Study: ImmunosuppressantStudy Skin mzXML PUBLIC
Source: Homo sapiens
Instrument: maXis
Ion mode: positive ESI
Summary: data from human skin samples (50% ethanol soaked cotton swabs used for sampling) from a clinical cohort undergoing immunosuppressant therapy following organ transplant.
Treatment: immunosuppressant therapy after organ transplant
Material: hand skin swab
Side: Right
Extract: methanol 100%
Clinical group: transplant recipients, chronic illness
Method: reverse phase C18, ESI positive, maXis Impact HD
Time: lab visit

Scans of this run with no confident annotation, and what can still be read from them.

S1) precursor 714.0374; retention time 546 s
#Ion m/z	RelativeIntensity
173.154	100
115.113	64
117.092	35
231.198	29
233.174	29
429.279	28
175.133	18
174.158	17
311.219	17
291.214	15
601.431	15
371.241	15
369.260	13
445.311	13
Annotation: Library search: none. No confident formula. Fragments with one fitting formula: 173.154 C10H21O2+.

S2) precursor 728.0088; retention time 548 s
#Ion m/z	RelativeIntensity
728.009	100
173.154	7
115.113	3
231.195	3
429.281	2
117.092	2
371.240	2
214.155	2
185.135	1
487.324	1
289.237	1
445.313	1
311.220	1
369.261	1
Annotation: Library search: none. No confident formula. Fragments with one fitting formula: 173.154 C10H21O2+, 117.092 C6H13O2+, 115.113 C7H15O+.

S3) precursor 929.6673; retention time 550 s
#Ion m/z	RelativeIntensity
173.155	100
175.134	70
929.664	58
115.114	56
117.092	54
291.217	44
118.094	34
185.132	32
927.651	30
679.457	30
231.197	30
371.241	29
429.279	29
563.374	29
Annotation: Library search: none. No confident formula. Fragments with one fitting formula: 173.155 C10H21O2+, 117.092 C6H13O2+.

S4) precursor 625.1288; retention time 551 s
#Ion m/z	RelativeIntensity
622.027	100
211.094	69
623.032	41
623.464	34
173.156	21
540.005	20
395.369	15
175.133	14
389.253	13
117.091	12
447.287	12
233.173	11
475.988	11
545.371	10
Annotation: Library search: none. No confident formula.

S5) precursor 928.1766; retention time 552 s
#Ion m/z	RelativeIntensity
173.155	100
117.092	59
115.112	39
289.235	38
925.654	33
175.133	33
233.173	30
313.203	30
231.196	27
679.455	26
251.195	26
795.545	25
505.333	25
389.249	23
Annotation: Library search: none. No confident formula. Fragments with one fitting formula: 173.155 C10H21O2+, 117.092 C6H13O2+, 115.112 C7H15O+.

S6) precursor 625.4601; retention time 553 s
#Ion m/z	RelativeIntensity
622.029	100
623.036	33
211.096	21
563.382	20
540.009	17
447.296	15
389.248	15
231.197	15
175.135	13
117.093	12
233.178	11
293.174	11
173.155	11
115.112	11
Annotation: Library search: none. No confident formula. Fragments with one fitting formula: 173.155 C10H21O2+, 115.112 C7H15O+.

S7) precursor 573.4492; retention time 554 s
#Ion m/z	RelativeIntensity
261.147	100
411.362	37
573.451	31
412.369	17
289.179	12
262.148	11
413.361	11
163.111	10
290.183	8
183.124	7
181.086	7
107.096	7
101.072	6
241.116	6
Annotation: Tentative composition C36H61O5+. A better scan would help confirm this.

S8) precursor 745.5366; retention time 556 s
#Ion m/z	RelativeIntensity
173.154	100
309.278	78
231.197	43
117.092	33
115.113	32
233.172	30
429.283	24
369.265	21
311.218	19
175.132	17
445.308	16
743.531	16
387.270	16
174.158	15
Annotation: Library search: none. No confident formula. Fragments with one fitting formula: 173.154 C10H21O2+, 115.113 C7H15O+.

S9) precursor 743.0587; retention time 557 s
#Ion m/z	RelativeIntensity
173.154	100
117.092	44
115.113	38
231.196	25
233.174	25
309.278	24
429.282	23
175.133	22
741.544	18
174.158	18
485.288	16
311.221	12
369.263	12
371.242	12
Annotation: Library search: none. No confident formula. Fragments with one fitting formula: 173.154 C10H21O2+, 117.092 C6H13O2+.

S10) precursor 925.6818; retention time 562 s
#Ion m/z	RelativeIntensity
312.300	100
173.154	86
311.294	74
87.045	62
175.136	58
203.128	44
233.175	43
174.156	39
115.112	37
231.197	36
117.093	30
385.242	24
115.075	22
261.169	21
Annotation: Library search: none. No confident formula. Fragments with one fitting formula: 115.112 C7H15O+, 87.045 C4H7O2+.

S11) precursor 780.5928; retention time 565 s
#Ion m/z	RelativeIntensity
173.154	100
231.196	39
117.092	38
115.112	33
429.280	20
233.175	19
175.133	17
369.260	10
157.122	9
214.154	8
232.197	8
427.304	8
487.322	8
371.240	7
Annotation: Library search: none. No confident formula. Fragments with one fitting formula: 173.154 C10H21O2+, 115.112 C7H15O+.

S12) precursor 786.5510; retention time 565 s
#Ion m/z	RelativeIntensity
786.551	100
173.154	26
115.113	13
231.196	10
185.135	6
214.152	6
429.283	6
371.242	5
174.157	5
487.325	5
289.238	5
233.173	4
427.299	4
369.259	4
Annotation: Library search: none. No confident formula. Fragments with one fitting formula: 173.154 C10H21O2+, 115.113 C7H15O+.

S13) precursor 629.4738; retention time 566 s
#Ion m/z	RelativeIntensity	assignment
317.171	100	C17H26NaO4+
629.471	19	C37H66NaO6+ (precursor)
318.176	12
626.504	8
627.451	5
627.500	4
627.334	3
335.185	3
349.238	3
345.205	3
347.217	3
295.892	3
375.253	3
416.255	3
Annotation: Tentative composition C37H66NaO6+. Another ion of the same compound would help confirm this. Estimated probability 0.64.

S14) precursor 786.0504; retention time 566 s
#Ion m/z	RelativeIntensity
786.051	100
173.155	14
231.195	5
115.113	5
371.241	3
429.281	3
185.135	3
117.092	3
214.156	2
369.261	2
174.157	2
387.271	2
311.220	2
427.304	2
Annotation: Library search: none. No confident formula. Fragments with one fitting formula: 173.155 C10H21O2+, 117.092 C6H13O2+.

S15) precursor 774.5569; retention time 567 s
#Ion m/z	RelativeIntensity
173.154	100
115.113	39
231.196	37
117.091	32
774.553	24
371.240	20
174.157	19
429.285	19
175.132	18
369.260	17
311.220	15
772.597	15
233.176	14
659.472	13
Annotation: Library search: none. No confident formula. Fragments with one fitting formula: 173.154 C10H21O2+, 117.091 C6H13O2+, 115.113 C7H15O+.

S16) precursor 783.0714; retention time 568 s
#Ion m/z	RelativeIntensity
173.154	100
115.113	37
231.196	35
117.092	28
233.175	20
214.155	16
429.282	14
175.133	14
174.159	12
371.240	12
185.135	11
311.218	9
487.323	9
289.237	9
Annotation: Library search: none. No confident formula. Fragments with one fitting formula: 173.154 C10H21O2+, 117.092 C6H13O2+, 115.113 C7H15O+.

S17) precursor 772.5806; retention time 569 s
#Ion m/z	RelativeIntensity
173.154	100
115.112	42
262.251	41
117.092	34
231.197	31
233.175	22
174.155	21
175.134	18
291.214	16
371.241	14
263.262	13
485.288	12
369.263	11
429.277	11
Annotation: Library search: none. No confident formula. Fragments with one fitting formula: 173.154 C10H21O2+, 117.092 C6H13O2+, 115.112 C7H15O+.

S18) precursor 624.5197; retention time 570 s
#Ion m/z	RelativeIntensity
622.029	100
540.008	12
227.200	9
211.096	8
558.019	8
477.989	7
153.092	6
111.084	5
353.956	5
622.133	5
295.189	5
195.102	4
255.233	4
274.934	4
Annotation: Tentative composition C37H70NO6+. A better scan would help confirm this. Some main peaks are unassigned, so the spectrum may be mixed.

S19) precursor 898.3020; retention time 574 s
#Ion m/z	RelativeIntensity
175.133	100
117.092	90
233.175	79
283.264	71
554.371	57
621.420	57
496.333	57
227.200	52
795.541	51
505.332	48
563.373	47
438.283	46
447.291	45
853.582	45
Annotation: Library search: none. No confident formula. Fragments with one fitting formula: 117.092 C6H13O2+.

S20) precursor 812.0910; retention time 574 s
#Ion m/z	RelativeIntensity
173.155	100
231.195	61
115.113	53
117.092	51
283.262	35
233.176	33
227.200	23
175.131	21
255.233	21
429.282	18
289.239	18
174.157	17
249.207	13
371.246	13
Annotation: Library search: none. No confident formula. Fragments with one fitting formula: 173.155 C10H21O2+.

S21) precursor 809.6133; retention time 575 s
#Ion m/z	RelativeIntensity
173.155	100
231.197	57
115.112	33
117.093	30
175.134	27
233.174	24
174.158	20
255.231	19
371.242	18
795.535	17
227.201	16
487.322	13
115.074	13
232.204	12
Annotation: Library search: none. No confident formula. Fragments with one fitting formula: 173.155 C10H21O2+, 115.112 C7H15O+.

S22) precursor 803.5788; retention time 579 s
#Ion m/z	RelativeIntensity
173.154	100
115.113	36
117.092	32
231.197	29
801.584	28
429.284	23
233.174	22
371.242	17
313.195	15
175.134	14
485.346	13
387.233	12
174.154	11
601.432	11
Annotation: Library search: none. No confident formula. Fragments with one fitting formula: 117.092 C6H13O2+.

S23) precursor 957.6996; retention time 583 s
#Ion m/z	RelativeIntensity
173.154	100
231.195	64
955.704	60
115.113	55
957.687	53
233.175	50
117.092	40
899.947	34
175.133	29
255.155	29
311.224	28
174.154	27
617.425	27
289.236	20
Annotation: Tentative composition C52H102KO12+. Another ion of the same compound would help confirm this.

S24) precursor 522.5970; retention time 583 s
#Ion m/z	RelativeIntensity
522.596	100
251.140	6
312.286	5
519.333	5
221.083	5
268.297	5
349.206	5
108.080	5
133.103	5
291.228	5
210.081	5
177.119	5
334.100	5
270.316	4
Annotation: Tentative composition C36H76N+.

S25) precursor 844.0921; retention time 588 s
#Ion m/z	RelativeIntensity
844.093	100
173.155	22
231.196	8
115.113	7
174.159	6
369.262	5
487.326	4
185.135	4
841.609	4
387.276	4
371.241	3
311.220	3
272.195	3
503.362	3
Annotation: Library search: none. No confident formula. Fragments with one fitting formula: 173.155 C10H21O2+.

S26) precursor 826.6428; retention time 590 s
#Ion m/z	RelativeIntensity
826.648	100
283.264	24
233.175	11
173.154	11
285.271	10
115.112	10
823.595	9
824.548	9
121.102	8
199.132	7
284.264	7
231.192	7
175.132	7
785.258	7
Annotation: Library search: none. No confident formula. Fragments with one fitting formula: 173.154 C10H21O2+, 121.102 C9H13+, 115.112 C7H15O+.

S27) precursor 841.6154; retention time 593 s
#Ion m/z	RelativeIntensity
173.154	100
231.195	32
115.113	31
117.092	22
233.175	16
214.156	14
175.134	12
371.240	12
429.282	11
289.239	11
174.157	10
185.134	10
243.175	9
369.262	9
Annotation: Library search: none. No confident formula. Fragments with one fitting formula: 173.154 C10H21O2+, 115.113 C7H15O+.

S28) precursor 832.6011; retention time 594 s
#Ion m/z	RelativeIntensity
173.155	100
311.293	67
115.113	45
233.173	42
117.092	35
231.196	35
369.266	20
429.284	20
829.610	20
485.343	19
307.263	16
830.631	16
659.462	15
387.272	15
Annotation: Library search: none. No confident formula. Fragments with one fitting formula: 117.092 C6H13O2+.
